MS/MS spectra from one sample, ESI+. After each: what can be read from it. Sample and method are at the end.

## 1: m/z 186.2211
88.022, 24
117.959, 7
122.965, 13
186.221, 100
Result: Ion formula probably C12H28N+. Retention time: 711 s.

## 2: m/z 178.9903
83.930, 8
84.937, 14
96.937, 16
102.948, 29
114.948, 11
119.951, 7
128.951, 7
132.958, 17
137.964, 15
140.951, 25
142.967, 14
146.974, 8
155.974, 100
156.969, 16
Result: Reads as inorganic or metal-containing ion. Retention time: 711 s.

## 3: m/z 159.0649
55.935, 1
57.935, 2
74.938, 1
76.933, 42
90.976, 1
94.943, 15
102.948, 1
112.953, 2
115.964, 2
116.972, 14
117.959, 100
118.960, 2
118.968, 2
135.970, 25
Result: Reads as inorganic or metal-containing ion. Retention time: 711 s.

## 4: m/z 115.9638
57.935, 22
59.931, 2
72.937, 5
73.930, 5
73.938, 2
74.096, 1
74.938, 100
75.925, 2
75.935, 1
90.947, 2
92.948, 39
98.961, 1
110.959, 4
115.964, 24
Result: Reads as inorganic or metal-containing ion. Retention time: 712 s.

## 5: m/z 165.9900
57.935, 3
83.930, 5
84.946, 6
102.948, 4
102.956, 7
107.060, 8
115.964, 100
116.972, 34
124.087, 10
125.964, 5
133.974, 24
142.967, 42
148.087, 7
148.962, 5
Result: Reads as inorganic or metal-containing ion. Retention time: 713 s.

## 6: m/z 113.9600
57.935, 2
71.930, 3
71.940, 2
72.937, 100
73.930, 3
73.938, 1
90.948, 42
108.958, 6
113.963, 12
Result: Reads as inorganic or metal-containing ion. Retention time: 713 s.

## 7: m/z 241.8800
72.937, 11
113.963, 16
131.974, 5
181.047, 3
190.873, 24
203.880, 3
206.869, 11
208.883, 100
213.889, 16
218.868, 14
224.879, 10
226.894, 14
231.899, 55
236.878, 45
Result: Reads as inorganic or metal-containing ion. Retention time: 713 s.

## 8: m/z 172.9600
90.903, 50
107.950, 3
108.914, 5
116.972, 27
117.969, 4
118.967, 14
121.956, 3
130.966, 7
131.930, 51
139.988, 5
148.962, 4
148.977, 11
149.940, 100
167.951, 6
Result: Reads as inorganic or metal-containing ion. Retention time: 713 s.

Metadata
Species: Mus musculus
Acquired on: Q Exactive
Preparation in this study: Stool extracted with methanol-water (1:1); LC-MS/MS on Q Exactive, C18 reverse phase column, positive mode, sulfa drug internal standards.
Sample metadata: method: C18 reverse phase, positive mode, Q Exactive; extract: methanol-water (1:1); sleep: ad libitum; latitude and longitude as deposited: 42.06 N, 87.67 W; time: surgery; treatment: MV; material: stool; strain: C57BL/6N
Project: ONR Primary - Stool
Tags: sleep, GNPS, ONR, Stool, Metabolomics
